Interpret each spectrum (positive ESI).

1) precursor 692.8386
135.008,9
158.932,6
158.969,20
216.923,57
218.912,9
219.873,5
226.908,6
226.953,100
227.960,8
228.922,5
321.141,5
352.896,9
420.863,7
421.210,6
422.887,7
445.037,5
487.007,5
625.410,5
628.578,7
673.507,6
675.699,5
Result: Reads as inorganic or metal-containing ion. Observed at 615 s.

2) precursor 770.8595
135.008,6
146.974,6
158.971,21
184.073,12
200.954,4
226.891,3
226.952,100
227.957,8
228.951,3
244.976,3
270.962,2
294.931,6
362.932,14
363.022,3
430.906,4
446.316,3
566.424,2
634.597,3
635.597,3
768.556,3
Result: Likely salt cluster ion: C11H7O18F6Na10+. Observed at 617 s.

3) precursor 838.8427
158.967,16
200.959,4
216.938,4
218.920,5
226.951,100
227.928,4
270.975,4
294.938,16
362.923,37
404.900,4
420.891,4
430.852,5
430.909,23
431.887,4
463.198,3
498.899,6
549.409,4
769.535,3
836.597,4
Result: Likely salt cluster ion: C12H8O20F6Na11+. Observed at 618 s.

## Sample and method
Source given for the study: animalia
Acquired on: maXis
Preparation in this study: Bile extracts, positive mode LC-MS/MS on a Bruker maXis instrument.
Material: bile
Method: positive mode LC-MS/MS, maXis
Project: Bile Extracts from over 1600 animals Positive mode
